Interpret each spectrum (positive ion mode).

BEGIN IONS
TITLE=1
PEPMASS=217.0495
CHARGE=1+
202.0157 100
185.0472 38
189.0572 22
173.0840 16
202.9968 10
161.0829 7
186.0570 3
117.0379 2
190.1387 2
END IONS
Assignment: Likely iron adduct ion: FeC6H18O3Na+. This scan alone may not settle the call. Observed at 67.7 min. Collision energy 35.

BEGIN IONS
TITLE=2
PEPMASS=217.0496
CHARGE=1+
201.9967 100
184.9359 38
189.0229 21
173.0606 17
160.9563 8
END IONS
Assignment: The ion is C12H9O4+. This scan alone may not settle the call. Some main peaks are unassigned, so the spectrum may be mixed. Observed at 67.9 min. Collision energy 35.

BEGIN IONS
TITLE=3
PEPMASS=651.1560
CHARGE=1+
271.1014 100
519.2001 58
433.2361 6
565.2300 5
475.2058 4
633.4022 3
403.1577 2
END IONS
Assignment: Candidate ion formulas, none certain: C24H38NaO15P2+, score 0.14. Observed at 73.7 min. Collision energy 35.

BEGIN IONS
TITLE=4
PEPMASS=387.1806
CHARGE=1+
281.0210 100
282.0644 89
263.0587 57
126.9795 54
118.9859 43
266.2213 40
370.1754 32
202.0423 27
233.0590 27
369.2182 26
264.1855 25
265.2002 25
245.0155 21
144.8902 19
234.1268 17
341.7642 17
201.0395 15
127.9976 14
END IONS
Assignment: Tentative composition C22H27O6+. Some main peaks are unassigned, so the spectrum may be mixed. Observed at 72.0 min. Collision energy 35.

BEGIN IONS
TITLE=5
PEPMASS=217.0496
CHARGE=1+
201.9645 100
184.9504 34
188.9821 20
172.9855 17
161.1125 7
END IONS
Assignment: Likely iron adduct ion: FeC6H18O3Na+. Observed at 67.5 min. Collision energy 35.

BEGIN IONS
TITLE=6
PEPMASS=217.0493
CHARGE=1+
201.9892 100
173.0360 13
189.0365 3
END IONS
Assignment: Tentative composition C12H9O4+. This scan alone may not settle the call. Some main peaks are unassigned, so the spectrum may be mixed. Observed at 71.3 min. Collision energy 35.

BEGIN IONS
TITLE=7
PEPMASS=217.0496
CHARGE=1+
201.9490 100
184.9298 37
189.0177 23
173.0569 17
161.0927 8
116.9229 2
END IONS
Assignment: The ion is C12H9O4+. This scan alone may not settle the call. Some main peaks are unassigned, so the spectrum may be mixed. Observed at 67.8 min. Collision energy 35.

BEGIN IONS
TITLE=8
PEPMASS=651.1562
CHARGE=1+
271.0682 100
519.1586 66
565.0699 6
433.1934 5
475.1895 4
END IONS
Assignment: Candidate ion formulas, none certain: C21H37N2O17P2+, score 0.57. If right, neutral C21H36N2O17P2, [M+H]+. Observed at 68.3 min. Collision energy 35.

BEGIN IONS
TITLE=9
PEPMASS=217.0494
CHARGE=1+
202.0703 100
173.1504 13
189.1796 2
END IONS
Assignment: Tentative composition C12H9O4+. This scan alone may not settle the call. Some main peaks are unassigned, so the spectrum may be mixed. Observed at 71.5 min. Collision energy 35.

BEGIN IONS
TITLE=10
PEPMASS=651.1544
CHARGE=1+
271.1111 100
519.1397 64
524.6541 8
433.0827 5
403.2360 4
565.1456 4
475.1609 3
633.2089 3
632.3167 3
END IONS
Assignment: Candidate ion formulas, none certain: C21H37N2O17P2+, score 0.09. Observed at 73.3 min. Collision energy 35.

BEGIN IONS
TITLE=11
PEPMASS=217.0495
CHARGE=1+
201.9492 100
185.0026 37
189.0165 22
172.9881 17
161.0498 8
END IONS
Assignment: The ion is C12H9O4+. This scan alone may not settle the call. Some main peaks are unassigned, so the spectrum may be mixed. Observed at 67.8 min. Collision energy 35.

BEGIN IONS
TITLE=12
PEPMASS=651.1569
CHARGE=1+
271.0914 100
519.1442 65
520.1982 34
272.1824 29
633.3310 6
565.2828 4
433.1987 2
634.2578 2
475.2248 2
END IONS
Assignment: Candidate ion formulas, none certain: C21H37N2O17P2+, score 0.14. Observed at 69.7 min. Collision energy 35.

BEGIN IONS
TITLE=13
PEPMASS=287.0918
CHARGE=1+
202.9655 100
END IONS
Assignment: Tentative composition C16H15O5+. This scan alone may not settle the call. Some main peaks are unassigned, so the spectrum may be mixed. Observed at 74.7 min. Collision energy 35.

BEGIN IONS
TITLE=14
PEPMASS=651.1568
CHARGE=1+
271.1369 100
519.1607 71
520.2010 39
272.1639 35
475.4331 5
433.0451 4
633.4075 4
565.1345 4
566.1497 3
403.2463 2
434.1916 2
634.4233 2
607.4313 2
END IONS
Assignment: No annotation. Observed at 74.2 min. Collision energy 35.

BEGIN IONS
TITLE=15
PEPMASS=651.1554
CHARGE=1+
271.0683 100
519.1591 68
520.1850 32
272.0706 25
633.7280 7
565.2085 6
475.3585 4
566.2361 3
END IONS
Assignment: Candidate ion formulas, none certain: C21H37N2O17P2+, score 0.66. If right, neutral C21H36N2O17P2, [M+H]+. Observed at 71.8 min. Collision energy 35.

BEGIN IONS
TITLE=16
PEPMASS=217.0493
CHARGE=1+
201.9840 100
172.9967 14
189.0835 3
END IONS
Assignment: Tentative composition C12H9O4+. This scan alone may not settle the call. Some main peaks are unassigned, so the spectrum may be mixed. Observed at 71.4 min. Collision energy 35.

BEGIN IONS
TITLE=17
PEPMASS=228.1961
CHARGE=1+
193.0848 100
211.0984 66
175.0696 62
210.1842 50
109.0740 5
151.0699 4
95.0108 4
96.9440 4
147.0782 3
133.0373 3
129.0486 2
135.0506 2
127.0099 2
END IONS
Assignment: Tentative composition C13H26NO2+. This scan alone may not settle the call. Some main peaks are unassigned, so the spectrum may be mixed. Observed at 69.8 min. Collision energy 35.

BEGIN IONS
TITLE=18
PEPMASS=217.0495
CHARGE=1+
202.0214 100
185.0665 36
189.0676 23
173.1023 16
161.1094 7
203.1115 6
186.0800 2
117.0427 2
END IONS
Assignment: Likely iron adduct ion: FeC6H18O3Na+. This scan alone may not settle the call. Observed at 67.6 min. Collision energy 35.

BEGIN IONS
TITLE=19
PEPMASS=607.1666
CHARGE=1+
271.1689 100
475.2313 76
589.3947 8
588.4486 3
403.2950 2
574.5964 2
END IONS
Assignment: Candidate ion formulas, none certain: C29H35O10S2+, score 0.14. Observed at 70.0 min. Collision energy 35.

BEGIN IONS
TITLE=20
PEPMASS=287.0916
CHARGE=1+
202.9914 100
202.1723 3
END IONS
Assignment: Tentative composition C16H15O5+. This scan alone may not settle the call. Some main peaks are unassigned, so the spectrum may be mixed. Observed at 74.7 min. Collision energy 35.

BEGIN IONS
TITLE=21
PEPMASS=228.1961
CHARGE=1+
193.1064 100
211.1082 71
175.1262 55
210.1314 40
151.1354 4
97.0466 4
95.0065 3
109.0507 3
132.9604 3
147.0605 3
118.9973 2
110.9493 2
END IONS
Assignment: Tentative composition C13H26NO2+. This scan alone may not settle the call. Some main peaks are unassigned, so the spectrum may be mixed. Observed at 69.7 min. Collision energy 35.

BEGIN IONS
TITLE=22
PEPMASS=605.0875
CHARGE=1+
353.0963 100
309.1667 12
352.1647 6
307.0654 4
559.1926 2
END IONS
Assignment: Candidate ion formulas, none certain: C21H27NaO17P+, score 0.38. Observed at 73.2 min. Collision energy 35.

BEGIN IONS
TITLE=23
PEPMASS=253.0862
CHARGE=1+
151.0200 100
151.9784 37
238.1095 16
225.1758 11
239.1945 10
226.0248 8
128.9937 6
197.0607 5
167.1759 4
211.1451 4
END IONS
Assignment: Not annotated. Observed at 74.4 min. Collision energy 35.

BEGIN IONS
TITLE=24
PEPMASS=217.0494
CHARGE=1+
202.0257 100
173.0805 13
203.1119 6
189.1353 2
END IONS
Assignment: Tentative composition C12H9O4+. This scan alone may not settle the call. Observed at 71.5 min. Collision energy 35.
Chance of each structure for C12H8O4 [M+H]+: 0.19 Bergapten, COc1c2ccoc2cc2oc(=O)ccc12; 0.04 methoxsalen, COc1c2occc2cc2ccc(=O)oc12; 0.77 other
Peak assignments: 202.0257 C11H6O4+•

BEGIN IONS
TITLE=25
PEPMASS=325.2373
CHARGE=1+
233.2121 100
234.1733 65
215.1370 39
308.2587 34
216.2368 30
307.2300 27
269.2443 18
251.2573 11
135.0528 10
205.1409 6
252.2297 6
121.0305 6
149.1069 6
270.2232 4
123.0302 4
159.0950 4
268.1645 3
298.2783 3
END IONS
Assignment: Losses from the precursor: C3H9NO2 to 234.1733. Observed at 72.7 min. Collision energy 35.

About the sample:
Listed for the study as a whole: Petroselinum crispum, blank sample
Acquired on: LTQ-FT (Thermo Fisher Scientific)
Sample: cultivar: Paramount; organism: Petroselinum crispum; tissue: shoot; treatment: cultivation shelf grown, 15N labeled
Data set: LC-MS analysis of parsley
